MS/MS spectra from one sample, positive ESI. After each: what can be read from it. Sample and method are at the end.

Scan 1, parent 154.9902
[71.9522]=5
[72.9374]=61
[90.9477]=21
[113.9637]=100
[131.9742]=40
Likely inorganic or metal-containing ion. tR 6.5 min.

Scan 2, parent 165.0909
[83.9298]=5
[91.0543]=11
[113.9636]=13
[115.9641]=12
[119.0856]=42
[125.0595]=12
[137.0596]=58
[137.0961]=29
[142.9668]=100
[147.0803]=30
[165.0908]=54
Ion C10H13O2+, likely [M+H]+ of C10H12O2; structure open. tR 6.1 min.
Structure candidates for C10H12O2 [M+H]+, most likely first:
- Thymoquinone, CC1=CC(=O)C(C(C)C)=CC1=O: 26%
- 3-methyl-6-propan-2-ylcyclohexa-3,5-diene-1,2-dione, CC1=CC=C(C(C)C)C(=O)C1=O: 9%
- 2-methyl-6-propan-2-ylcyclohexa-2,5-diene-1,4-dione, CC1=CC(=O)C=C(C(C)C)C1=O: 7%
- 2-ethylidene-4-propan-2-ylcyclopent-4-ene-1,3-dione, CC=C1C(=O)C=C(C(C)C)C1=O: 5%
- 2,6-dimethyl-2,3-dihydro-1-benzofuran-4-ol, Cc1cc(O)c2c(c1)OC(C)C2: 4%
- something else: 49%
Fragment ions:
- 165.0908 = C10H13O2+ (precursor)
- 147.0803 = C10H11O+ (H2O lost)
- 137.0961 = C9H13O+ (CO lost)
- 137.0596 = C8H9O2+ (C2H4 lost)
- 125.0595 = C7H9O2+ (C3H4 lost)
- 119.0856 = C9H11+ (CH2O2 lost)
- 91.0543 = C7H7+ (C3H6O2 lost)

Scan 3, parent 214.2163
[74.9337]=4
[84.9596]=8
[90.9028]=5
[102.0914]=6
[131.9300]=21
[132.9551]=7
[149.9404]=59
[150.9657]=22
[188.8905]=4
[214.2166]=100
Likely inorganic or metal-containing ion. tR 6.2 min.

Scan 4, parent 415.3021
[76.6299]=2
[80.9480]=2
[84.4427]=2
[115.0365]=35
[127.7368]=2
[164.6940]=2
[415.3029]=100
Tentative composition C21H44NaO6+. A better scan would help confirm this. tR 6.4 min.
Fragment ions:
- 415.3029 = C21H44NaO6+ (precursor)
- 115.0365 = C3H8NaO3+

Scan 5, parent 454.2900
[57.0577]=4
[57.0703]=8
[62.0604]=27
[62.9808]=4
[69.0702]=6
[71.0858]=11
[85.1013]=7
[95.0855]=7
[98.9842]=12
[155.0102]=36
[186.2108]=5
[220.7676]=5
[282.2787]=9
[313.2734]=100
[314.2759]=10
Fragments with one fitting formula: 95.0855 C7H11+, 85.1013 C6H13+, 71.0858 C5H11+, 69.0702 C5H9+, 62.0604 C2H8NO+, 57.0703 C4H9+. tR 6.2 min.

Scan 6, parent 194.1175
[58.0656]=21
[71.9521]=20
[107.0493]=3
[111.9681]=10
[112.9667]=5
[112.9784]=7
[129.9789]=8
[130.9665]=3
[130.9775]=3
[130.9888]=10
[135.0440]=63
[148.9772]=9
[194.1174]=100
Ion C11H16NO2+, likely [M]+ of C11H16NO2; structure open. tR 6.4 min.
Structure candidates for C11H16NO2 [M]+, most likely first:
- (4-carboxyphenyl)methyl-trimethylazanium, C[N+](C)(C)Cc1ccc(C(=O)O)cc1: 48%
- (3-carboxyphenyl)methyl-trimethylazanium, C[N+](C)(C)Cc1cccc(C(=O)O)c1: 3%
- something else: 49%
Fragment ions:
- 194.1174 = C11H16NO2+ (precursor)
- 135.0440 = C8H7O2+ (C3H9N lost)
- 107.0493 = C7H7O+ (C4H9NO lost)
- 58.0656 = C3H8N+ (C8H8O2 lost)

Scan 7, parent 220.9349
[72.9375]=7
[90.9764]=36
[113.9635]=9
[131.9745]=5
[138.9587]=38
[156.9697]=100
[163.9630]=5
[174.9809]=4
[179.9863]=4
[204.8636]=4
Likely inorganic or metal-containing ion. tR 6.3 min.

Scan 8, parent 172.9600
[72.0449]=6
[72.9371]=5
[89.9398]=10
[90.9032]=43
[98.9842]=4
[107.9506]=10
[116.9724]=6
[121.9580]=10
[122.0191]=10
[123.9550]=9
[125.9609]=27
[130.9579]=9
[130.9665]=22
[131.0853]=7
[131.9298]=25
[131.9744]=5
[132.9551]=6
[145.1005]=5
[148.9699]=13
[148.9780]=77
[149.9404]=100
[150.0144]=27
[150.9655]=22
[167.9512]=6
Likely inorganic or metal-containing ion. tR 6.1 min.

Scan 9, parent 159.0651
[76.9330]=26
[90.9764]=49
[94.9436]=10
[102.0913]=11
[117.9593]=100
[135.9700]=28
Likely inorganic or metal-containing ion. tR 6.2 min.

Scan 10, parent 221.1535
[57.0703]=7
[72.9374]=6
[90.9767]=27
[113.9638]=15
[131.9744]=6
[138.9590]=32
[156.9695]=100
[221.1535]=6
Tentative composition C14H21O2+. This spectrum alone may not be enough to confirm it. Much of the strong signal is not assigned to this ion. tR 6.1 min.

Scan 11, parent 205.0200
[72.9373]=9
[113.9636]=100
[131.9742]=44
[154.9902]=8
Likely inorganic or metal-containing ion. tR 6.2 min.

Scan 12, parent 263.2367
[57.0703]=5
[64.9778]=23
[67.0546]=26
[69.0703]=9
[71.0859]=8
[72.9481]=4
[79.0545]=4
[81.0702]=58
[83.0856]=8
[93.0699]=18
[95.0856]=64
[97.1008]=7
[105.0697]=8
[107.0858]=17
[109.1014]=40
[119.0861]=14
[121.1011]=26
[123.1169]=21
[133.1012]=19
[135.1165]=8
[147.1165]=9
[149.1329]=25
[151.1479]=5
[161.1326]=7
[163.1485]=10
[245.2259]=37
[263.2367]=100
Ion formula C18H31O+; adduct and structure open. Class: Fatty Acyls. tR 6.4 min.
Fragment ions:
- 263.2367 = C18H31O+ (precursor)
- 245.2259 = C18H29+ (H2O lost)
- 163.1485 = C12H19+ (C6H12O lost)
- 161.1326 = C12H17+ (C6H14O lost)
- 151.1479 = C11H19+ (C7H12O lost)
- 149.1329 = C11H17+ (C7H14O lost)
- 147.1165 = C11H15+ (C7H16O lost)
- 135.1165 = C10H15+ (C8H16O lost)
- 133.1012 = C10H13+ (C8H18O lost)
- 123.1169 = C9H15+ (C9H16O lost)
- 121.1011 = C9H13+ (C9H18O lost)
- 119.0861 = C9H11+ (C9H20O lost)
- 109.1014 = C8H13+ (C10H18O lost)
- 107.0858 = C8H11+ (C10H20O lost)
- 105.0697 = C8H9+ (C10H22O lost)
- 97.1008 = C7H13+ (C11H18O lost)
- 95.0856 = C7H11+ (C11H20O lost)
- 93.0699 = C7H9+ (C11H22O lost)
- 83.0856 = C6H11+ (C12H20O lost)
- 81.0702 = C6H9+ (C12H22O lost)
- 79.0545 = C6H7+ (C12H24O lost)
- 71.0859 = C5H11+ (C13H20O lost)
- 69.0703 = C5H9+ (C13H22O lost)
- 67.0546 = C5H7+ (C13H24O lost)
- 57.0703 = C4H9+

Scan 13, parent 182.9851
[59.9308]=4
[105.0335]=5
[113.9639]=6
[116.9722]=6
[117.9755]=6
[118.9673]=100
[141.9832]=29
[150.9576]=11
Likely inorganic or metal-containing ion. tR 6.4 min.

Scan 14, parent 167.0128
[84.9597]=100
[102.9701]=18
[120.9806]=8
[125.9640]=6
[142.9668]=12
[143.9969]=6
Likely inorganic or metal-containing ion. tR 6.3 min.

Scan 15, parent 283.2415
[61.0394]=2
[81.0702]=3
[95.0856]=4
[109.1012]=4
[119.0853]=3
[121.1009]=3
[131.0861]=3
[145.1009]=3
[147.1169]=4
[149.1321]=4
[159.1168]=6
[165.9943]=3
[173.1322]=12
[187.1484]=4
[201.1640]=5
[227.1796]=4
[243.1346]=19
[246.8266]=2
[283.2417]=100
Tentative composition C21H31+. A better scan would help confirm this. tR 6.1 min.
Fragment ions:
- 283.2417 = C21H31+ (precursor)
- 227.1796 = C17H23+ (C4H8 lost)
- 201.1640 = C15H21+ (C6H10 lost)
- 187.1484 = C14H19+ (C7H12 lost)
- 173.1322 = C13H17+ (C8H14 lost)
- 159.1168 = C12H15+ (C9H16 lost)
- 149.1321 = C11H17+ (C10H14 lost)
- 147.1169 = C11H15+ (C10H16 lost)
- 145.1009 = C11H13+ (C10H18 lost)
- 131.0861 = C10H11+ (C11H20 lost)
- 121.1009 = C9H13+ (C12H18 lost)
- 119.0853 = C9H11+ (C12H20 lost)
- 109.1012 = C8H13+ (C13H18 lost)
- 95.0856 = C7H11+ (C14H20 lost)
- 81.0702 = C6H9+

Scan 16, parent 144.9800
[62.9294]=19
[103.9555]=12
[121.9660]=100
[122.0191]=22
Likely inorganic or metal-containing ion. tR 6.2 min.

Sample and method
Source: Rattus norvegicus
Mass spectrometer: Q Exactive
Preparation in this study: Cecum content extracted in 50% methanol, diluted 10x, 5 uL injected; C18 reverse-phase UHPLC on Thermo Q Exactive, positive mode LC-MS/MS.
This injection: material: cecum; method: C18 reverse phase, positive mode, Q Exactive; extract: 50% MeOH; setting: site NY
Dataset: CMI - SEED - Cecum Metabolomics
Tags: rat, cecum, SEED, CMI
